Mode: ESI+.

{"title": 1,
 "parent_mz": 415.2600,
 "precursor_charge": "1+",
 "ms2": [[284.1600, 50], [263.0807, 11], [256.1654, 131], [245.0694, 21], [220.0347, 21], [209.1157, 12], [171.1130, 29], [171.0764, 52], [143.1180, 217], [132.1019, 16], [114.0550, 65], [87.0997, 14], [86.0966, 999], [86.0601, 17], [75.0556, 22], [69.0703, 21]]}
Small ions: 171.0764 C7H11N2O3+, 114.0550 C5H8NO2+, 86.0966 C5H12N+. Often a marker: 86.0966 (leucine or isoleucine immonium); isomers are possible. No confident formula. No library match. It comes off at 2.8 min.

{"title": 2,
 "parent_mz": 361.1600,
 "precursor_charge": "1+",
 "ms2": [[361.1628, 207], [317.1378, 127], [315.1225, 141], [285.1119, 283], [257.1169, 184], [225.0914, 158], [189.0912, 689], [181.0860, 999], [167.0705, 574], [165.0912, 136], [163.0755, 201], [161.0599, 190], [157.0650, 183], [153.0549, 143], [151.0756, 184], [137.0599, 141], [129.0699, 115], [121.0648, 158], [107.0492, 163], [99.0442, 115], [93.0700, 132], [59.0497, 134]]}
Probably not a sample metabolite as such: calcium adduct ion, CaC15H31NO4S+. It comes off at 3.0 min.

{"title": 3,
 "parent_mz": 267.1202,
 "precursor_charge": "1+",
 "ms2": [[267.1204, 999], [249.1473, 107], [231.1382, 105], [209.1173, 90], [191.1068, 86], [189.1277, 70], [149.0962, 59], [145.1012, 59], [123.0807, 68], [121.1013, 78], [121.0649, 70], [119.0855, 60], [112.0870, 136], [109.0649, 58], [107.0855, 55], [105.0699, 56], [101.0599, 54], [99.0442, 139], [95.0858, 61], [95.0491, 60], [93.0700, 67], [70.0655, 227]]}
Small ions: 107.0855 C8H11+, 105.0699 C8H9+, 95.0858 C7H11+, 93.0700 C7H9+, 70.0655 C4H8N+. Often a marker: 70.0655 (proline immonium); isomers are possible. No confident formula. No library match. It comes off at 3.0 min.

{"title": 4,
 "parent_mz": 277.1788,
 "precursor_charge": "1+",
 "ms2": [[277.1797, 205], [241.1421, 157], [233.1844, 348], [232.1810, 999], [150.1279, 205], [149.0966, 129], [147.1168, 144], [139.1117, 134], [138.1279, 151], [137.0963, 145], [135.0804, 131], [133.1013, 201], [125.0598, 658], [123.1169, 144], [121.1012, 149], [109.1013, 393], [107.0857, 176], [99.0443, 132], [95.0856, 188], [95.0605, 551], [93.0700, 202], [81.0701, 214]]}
Ion formula C17H25O3+; adduct and structure open. This scan alone may not settle the call. It comes off at 3.0 min.
Assigned peaks: 81.0701: C6H9+ (C11H16O3 lost); 93.0700: C7H9+ (C10H16O3 lost); 95.0856: C7H11+ (C10H14O3 lost); 99.0443: C5H7O2+ (C12H18O lost); 107.0857: C8H11+ (C9H14O3 lost); 109.1013: C8H13+ (C9H12O3 lost); 123.1169: C9H15+ (C8H10O3 lost); 125.0598: C7H9O2+ (C10H16O lost); 135.0804: C9H11O+ (C8H14O2 lost); 137.0963: C9H13O+ (C8H12O2 lost); 139.1117: C9H15O+ (C8H10O2 lost); 147.1168: C11H15+ (C6H10O3 lost); 149.0966: C10H13O+ (C7H12O2 lost); 232.1810: C16H24O+•; 277.1797: C17H25O3+ precursor

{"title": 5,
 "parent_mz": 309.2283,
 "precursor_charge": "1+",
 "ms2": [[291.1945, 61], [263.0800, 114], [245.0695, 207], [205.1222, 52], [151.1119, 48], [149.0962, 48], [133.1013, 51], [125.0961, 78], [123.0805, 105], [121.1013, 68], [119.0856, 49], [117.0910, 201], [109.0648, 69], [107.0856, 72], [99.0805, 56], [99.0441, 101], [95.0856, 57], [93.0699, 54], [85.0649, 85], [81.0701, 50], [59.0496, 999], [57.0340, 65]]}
Likely formula C15H32O6 ([M+H]+, ion C15H33O6+). Class: Organooxygen compounds. This scan alone may not settle the call. It comes off at 2.8 min.
Chance of each structure for C15H32O6 [M+H]+: PPG (5), CC(O)COC(C)COC(C)COC(C)COC(C)CO: 0.10; something else: 0.90
Assigned peaks: 57.0340: C3H5O+; 59.0496: C3H7O+; 81.0701: C6H9+; 85.0649: C5H9O+; 93.0699: C7H9+; 95.0856: C7H11+; 99.0441: C5H7O2+; 99.0805: C6H11O+; 107.0856: C8H11+; 109.0648: C7H9O+; 117.0910: C6H13O2+ (C9H20O4 lost); 119.0856: C9H11+ (C6H22O6 lost); 149.0962: C10H13O+ (C5H20O5 lost); 151.1119: C10H15O+ (C5H18O5 lost)

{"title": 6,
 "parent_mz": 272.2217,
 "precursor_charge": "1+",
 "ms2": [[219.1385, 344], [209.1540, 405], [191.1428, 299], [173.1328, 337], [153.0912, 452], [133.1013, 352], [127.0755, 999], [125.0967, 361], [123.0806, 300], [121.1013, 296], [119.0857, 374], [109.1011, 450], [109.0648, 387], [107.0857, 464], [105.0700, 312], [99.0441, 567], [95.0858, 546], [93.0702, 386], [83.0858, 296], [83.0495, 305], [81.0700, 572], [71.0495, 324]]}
Likely formula C15H26O3 ([M+NH4]+, ion C15H30NO3+). It comes off at 3.0 min.
Assigned peaks: 71.0495: C4H7O+; 81.0700: C6H9+ (C9H21NO3 lost); 83.0495: C5H7O+ (C10H23NO2 lost); 83.0858: C6H11+ (C9H19NO3 lost); 93.0702: C7H9+ (C8H21NO3 lost); 95.0858: C7H11+ (C8H19NO3 lost); 99.0441: C5H7O2+ (C10H23NO lost); 105.0700: C8H9+ (C7H21NO3 lost); 107.0857: C8H11+ (C7H19NO3 lost); 109.0648: C7H9O+ (C8H21NO2 lost); 109.1011: C8H13+ (C7H17NO3 lost); 119.0857: C9H11+ (C6H19NO3 lost); 127.0755: C7H11O2+ (C8H19NO lost); 173.1328: C13H17+ (C2H13NO3 lost); 191.1428: C13H19O+ (C2H11NO2 lost); 209.1540: C13H21O2+ (C2H9NO lost)

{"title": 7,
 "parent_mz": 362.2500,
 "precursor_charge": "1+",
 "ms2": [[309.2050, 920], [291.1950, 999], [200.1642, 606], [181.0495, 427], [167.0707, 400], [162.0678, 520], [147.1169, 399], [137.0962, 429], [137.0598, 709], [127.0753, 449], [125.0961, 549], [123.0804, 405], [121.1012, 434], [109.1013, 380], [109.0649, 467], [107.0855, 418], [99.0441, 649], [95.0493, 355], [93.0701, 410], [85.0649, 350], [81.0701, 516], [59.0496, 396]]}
Small ions: 147.1169 C11H15+, 109.1013 C8H13+, 107.0855 C8H11+, 93.0701 C7H9+, 81.0701 C6H9+, 59.0496 C3H7O+. No confident formula. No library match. It comes off at 2.9 min.

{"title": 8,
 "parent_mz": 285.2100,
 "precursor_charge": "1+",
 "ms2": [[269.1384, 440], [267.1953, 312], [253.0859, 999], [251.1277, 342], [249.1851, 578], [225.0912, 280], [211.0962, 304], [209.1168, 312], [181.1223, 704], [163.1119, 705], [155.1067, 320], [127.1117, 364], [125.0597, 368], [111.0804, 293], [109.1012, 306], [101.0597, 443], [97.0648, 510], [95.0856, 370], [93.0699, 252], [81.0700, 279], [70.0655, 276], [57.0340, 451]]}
Small ions: 109.1012 C8H13+, 95.0856 C7H11+, 93.0699 C7H9+, 81.0700 C6H9+, 70.0655 C4H8N+, 57.0340 C3H5O+. Often a marker: 70.0655 (proline immonium); isomers are possible. No confident formula. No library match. It comes off at 2.9 min.

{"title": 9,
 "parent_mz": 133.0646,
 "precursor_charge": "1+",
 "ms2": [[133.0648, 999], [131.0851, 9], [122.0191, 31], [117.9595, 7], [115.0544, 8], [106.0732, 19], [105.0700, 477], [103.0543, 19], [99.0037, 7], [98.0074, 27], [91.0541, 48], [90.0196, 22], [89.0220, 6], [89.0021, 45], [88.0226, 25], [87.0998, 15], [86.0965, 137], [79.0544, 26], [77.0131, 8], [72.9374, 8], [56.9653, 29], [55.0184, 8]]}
Losses from the precursor: CO to 105.0700, C2H2O to 91.0541. Small ions: 105.0700 C8H9+, 91.0541 C7H7+, 86.0965 C5H12N+, 79.0544 C6H7+. Often a marker: 86.0965 (leucine or isoleucine immonium); isomers are possible. No confident formula. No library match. It comes off at 2.9 min.

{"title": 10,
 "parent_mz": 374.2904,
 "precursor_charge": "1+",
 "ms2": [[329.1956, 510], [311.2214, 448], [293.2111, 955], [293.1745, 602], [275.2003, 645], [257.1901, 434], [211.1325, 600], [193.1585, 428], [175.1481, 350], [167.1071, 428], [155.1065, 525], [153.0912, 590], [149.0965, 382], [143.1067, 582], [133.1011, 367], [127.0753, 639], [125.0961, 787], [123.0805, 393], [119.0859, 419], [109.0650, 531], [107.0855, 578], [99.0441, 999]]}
Tentative composition C20H40NO5+. The call may need more than this one scan. It comes off at 2.9 min.
Assigned peaks: 99.0441: C5H7O2+; 107.0855: C8H11+; 109.0650: C7H9O+; 119.0859: C9H11+; 127.0753: C7H11O2+; 143.1067: C8H15O2+; 149.0965: C10H13O+; 153.0912: C9H13O2+; 155.1065: C9H15O2+; 167.1071: C10H15O2+; 175.1481: C13H19+ (C7H21NO5 lost); 193.1585: C13H21O+ (C7H19NO4 lost); 257.1901: C18H25O+ (C2H15NO4 lost); 275.2003: C18H27O2+ (C2H13NO3 lost); 293.2111: C18H29O3+ (C2H11NO2 lost); 311.2214: C18H31O4+ (C2H9NO lost)

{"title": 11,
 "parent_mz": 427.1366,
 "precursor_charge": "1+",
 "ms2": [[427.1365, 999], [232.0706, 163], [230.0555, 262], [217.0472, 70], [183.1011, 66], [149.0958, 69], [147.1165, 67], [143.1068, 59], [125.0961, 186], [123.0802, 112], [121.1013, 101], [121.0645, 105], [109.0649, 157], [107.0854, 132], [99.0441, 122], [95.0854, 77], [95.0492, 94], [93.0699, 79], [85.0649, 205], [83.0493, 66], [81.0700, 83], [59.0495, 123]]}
Likely formula C21H24O8 ([M+Na]+, ion C21H24NaO8+). It comes off at 3.1 min.
Assigned peaks: 59.0495: C3H7O+; 81.0700: C6H9+; 83.0493: C5H7O+; 85.0649: C5H9O+; 93.0699: C7H9+; 95.0492: C6H7O+; 95.0854: C7H11+; 99.0441: C5H7O2+; 107.0854: C8H11+; 109.0649: C7H9O+; 121.0645: C8H9O+; 143.1068: C8H15O2+; 147.1165: C11H15+; 149.0958: C10H13O+; 183.1011: C10H15O3+; 217.0472: C10H10NaO4+; 230.0555: C11H11NaO4+•; 232.0706: C11H13NaO4+•; 427.1365: C21H24NaO8+ precursor

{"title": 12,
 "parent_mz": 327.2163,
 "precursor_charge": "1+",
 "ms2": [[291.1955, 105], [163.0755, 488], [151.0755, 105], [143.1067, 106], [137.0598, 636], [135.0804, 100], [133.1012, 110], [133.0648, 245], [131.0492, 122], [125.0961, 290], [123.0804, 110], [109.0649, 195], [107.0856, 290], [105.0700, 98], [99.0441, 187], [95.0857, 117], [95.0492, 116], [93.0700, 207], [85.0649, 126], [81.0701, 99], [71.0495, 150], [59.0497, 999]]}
Likely formula C18H30O5 ([M+H]+, ion C18H31O5+). It comes off at 2.9 min.
Assigned peaks: 59.0497: C3H7O+; 71.0495: C4H7O+; 81.0701: C6H9+; 85.0649: C5H9O+; 93.0700: C7H9+; 95.0492: C6H7O+; 95.0857: C7H11+; 99.0441: C5H7O2+; 105.0700: C8H9+; 107.0856: C8H11+; 109.0649: C7H9O+; 131.0492: C9H7O+ (C9H24O4 lost); 133.0648: C9H9O+ (C9H22O4 lost); 135.0804: C9H11O+ (C9H20O4 lost); 137.0598: C8H9O2+ (C10H22O3 lost); 143.1067: C8H15O2+ (C10H16O3 lost); 151.0755: C9H11O2+ (C9H20O3 lost); 163.0755: C10H11O2+ (C8H20O3 lost); 291.1955: C18H27O3+ (2 H2O lost)

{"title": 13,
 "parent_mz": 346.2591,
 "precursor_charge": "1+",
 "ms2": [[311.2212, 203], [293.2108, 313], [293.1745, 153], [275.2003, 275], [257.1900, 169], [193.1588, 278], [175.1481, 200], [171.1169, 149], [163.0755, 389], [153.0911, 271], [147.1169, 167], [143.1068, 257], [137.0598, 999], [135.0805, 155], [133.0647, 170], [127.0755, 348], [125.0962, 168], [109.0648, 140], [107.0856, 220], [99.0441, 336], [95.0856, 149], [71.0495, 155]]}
Likely formula C18H32O5 ([M+NH4]+, ion C18H36NO5+). It comes off at 2.9 min.
Assigned peaks: 71.0495: C4H7O+; 95.0856: C7H11+; 99.0441: C5H7O2+; 107.0856: C8H11+; 109.0648: C7H9O+; 127.0755: C7H11O2+; 133.0647: C9H9O+; 135.0805: C9H11O+; 137.0598: C8H9O2+; 143.1068: C8H15O2+; 147.1169: C11H15+ (C7H21NO5 lost); 153.0911: C9H13O2+ (C9H23NO3 lost); 163.0755: C10H11O2+ (C8H25NO3 lost); 171.1169: C13H15+ (C5H21NO5 lost); 175.1481: C13H19+ (C5H17NO5 lost); 257.1900: C18H25O+ (H11NO4 lost); 275.2003: C18H27O2+ (H9NO3 lost); 293.2108: C18H29O3+ (2 H2O + NH3 lost); 311.2212: C18H31O4+ (H2O + NH3 lost)

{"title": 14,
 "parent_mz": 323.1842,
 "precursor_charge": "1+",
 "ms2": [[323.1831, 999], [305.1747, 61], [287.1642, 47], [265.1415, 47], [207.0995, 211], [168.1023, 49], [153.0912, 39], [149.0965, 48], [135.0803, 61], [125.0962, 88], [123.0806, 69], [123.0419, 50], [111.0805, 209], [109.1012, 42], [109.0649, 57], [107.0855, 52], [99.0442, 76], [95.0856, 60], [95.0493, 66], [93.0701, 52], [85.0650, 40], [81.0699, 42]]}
Losses from the precursor: H2O to 305.1747, 2 H2O to 287.1642. Small ions: 149.0965 C10H13O+, 109.1012 C8H13+, 107.0855 C8H11+, 95.0856 C7H11+, 93.0701 C7H9+, 81.0699 C6H9+. No confident formula. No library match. It comes off at 2.9 min.

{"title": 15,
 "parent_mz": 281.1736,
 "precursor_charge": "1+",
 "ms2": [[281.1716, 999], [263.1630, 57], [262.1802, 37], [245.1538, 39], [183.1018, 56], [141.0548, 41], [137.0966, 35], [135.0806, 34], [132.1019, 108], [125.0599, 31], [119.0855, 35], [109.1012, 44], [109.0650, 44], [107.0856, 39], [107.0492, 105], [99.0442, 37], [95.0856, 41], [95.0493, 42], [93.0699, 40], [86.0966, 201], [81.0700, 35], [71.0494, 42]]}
Losses from the precursor: H2O to 263.1630, 2 H2O to 245.1538. Small ions: 137.0966 C9H13O+, 119.0855 C9H11+, 109.1012 C8H13+, 107.0856 C8H11+, 95.0856 C7H11+, 93.0699 C7H9+, 86.0966 C5H12N+, 81.0700 C6H9+, 71.0494 C4H7O+. Often a marker: 86.0966 (leucine or isoleucine immonium); isomers are possible. No confident formula. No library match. It comes off at 3.0 min.

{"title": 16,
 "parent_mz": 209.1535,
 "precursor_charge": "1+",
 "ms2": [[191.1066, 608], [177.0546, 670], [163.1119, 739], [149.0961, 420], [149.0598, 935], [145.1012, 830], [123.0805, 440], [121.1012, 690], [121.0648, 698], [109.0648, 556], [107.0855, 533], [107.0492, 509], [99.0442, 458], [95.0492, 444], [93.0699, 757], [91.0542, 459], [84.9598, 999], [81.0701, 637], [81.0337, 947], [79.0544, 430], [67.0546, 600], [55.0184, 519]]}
Ion formula C13H21O2+; adduct and structure open. It comes off at 2.8 min.
Assigned peaks: 55.0184: C3H3O+ (C10H18O lost); 67.0546: C5H7+ (C8H14O2 lost); 79.0544: C6H7+ (C7H14O2 lost); 81.0337: C5H5O+ (C8H16O lost); 81.0701: C6H9+ (C7H12O2 lost); 91.0542: C7H7+ (C6H14O2 lost); 93.0699: C7H9+ (C6H12O2 lost); 95.0492: C6H7O+ (C7H14O lost); 99.0442: C5H7O2+ (C8H14 lost); 107.0492: C7H7O+ (C6H14O lost); 107.0855: C8H11+ (C5H10O2 lost); 109.0648: C7H9O+ (C6H12O lost); 121.0648: C8H9O+ (C5H12O lost); 145.1012: C11H13+ (C2H8O2 lost); 149.0961: C10H13O+ (C3H8O lost); 163.1119: C11H15O+ (C2H6O lost)

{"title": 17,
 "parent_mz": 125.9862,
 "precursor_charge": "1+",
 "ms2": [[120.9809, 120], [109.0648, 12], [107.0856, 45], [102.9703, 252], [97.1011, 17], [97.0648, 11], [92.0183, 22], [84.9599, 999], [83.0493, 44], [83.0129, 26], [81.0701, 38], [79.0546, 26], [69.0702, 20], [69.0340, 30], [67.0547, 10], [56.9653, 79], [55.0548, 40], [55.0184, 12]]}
Probably not a sample metabolite as such: calcium adduct ion, CaC3H4NO2+. It comes off at 2.8 min.

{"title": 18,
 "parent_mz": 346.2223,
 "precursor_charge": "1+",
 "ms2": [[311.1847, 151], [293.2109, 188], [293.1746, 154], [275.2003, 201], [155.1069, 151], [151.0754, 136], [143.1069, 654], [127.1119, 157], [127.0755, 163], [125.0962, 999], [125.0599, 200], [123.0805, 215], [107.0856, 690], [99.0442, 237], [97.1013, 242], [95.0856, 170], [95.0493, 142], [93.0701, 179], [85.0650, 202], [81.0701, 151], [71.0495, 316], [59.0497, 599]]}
Likely formula C17H28O6 ([M+NH4]+, ion C17H32NO6+). It comes off at 3.0 min.
Assigned peaks: 59.0497: C3H7O+; 71.0495: C4H7O+; 81.0701: C6H9+; 85.0650: C5H9O+; 93.0701: C7H9+; 95.0493: C6H7O+; 95.0856: C7H11+; 97.1013: C7H13+; 99.0442: C5H7O2+; 107.0856: C8H11+; 125.0599: C7H9O2+; 127.0755: C7H11O2+; 127.1119: C8H15O+; 143.1069: C8H15O2+; 151.0754: C9H11O2+ (C8H21NO4 lost); 155.1069: C9H15O2+ (C8H17NO4 lost); 293.1746: C17H25O4+ (2 H2O + NH3 lost); 311.1847: C17H27O5+ (H2O + NH3 lost)

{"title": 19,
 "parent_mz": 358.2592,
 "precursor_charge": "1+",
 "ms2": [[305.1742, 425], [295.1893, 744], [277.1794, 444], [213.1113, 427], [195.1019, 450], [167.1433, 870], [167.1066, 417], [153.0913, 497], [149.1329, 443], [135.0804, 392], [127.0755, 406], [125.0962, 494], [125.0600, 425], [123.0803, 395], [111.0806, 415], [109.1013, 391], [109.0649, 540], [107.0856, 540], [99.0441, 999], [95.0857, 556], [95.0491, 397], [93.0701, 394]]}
Likely formula C19H32O5 ([M+NH4]+, ion C19H36NO5+). It comes off at 3.0 min.
Assigned peaks: 93.0701: C7H9+; 95.0491: C6H7O+; 95.0857: C7H11+; 99.0441: C5H7O2+; 107.0856: C8H11+; 109.0649: C7H9O+; 109.1013: C8H13+; 111.0806: C7H11O+; 125.0600: C7H9O2+; 127.0755: C7H11O2+; 135.0804: C9H11O+; 149.1329: C11H17+; 153.0913: C9H13O2+; 167.1066: C10H15O2+ (C9H21NO3 lost); 167.1433: C11H19O+ (C8H17NO4 lost); 195.1019: C11H15O3+ (C8H21NO2 lost); 213.1113: C11H17O4+ (C8H19NO lost); 277.1794: C17H25O3+ (C2H11NO2 lost); 295.1893: C17H27O4+ (C2H9NO lost)

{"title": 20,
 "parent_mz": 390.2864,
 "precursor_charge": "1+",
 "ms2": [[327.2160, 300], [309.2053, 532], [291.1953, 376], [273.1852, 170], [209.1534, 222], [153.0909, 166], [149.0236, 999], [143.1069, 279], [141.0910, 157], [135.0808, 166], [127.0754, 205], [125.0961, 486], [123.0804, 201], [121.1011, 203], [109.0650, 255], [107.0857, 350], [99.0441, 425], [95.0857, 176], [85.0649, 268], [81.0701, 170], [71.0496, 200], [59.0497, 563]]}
Tentative composition C20H40NO6+. This scan alone may not settle the call. It comes off at 2.9 min.
Assigned peaks: 59.0497: C3H7O+; 71.0496: C4H7O+; 81.0701: C6H9+; 85.0649: C5H9O+; 95.0857: C7H11+; 99.0441: C5H7O2+; 107.0857: C8H11+; 109.0650: C7H9O+; 127.0754: C7H11O2+; 135.0808: C9H11O+; 141.0910: C8H13O2+; 143.1069: C8H15O2+; 149.0236: C8H5O3+; 153.0909: C9H13O2+; 209.1534: C13H21O2+ (C7H19NO4 lost); 273.1852: C18H25O2+ (C2H15NO4 lost); 291.1953: C18H27O3+ (C2H13NO3 lost); 309.2053: C18H29O4+ (C2H11NO2 lost); 327.2160: C18H31O5+ (C2H9NO lost)

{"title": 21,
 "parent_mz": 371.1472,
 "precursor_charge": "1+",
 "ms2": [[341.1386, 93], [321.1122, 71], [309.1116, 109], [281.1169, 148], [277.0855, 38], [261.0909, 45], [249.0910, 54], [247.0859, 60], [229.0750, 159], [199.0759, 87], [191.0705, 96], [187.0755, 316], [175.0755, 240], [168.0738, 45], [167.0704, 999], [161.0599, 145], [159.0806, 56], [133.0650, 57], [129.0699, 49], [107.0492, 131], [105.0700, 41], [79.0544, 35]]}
Tentative composition C21H23O6+. It comes off at 3.0 min.
Chance of each structure for C21H24O7 [M+H-H2O]+: Simulanol, COc1cc(C2Oc3c(OC)cc(C=CCO)cc3C2CO)cc(OC)c1O: 0.20; something else: 0.80
Assigned peaks: 105.0700: C8H9+; 107.0492: C7H7O+; 129.0699: C10H9+; 133.0650: C9H9O+; 159.0806: C11H11O+; 161.0599: C10H9O2+; 167.0704: C9H11O3+; 175.0755: C11H11O2+ (C10H12O4 lost); 187.0755: C12H11O2+ (C9H12O4 lost); 191.0705: C11H11O3+ (C10H12O3 lost); 199.0759: C13H11O2+ (C8H12O4 lost); 249.0910: C17H13O2+ (C4H10O4 lost); 261.0909: C18H13O2+ (C3H10O4 lost); 281.1169: C18H17O3+ (C3H6O3 lost); 309.1116: C19H17O4+ (C2H6O2 lost); 321.1122: C20H17O4+ (CH6O2 lost); 341.1386: C20H21O5+ (CH2O lost)

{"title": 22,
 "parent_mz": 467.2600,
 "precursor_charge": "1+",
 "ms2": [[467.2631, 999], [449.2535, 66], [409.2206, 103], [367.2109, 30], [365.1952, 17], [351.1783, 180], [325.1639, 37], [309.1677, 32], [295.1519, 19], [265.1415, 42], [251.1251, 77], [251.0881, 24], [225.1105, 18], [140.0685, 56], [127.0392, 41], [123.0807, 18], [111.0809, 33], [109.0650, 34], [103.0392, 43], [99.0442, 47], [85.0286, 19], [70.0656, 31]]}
Small ions: 111.0809 C7H11O+, 103.0392 C4H7O3+, 85.0286 C4H5O2+, 70.0656 C4H8N+. Often a marker: 70.0656 (proline immonium); isomers are possible. No confident formula. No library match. It comes off at 3.1 min.

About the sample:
Sample origin: Homo sapiens
MS platform: Q Exactive
Run details: extract: ethanol-water (9:1); method: C18 positive ESI, Q Exactive; clinical group: healthy; material: anal region
Study: Amerindians UrbanizationGradient
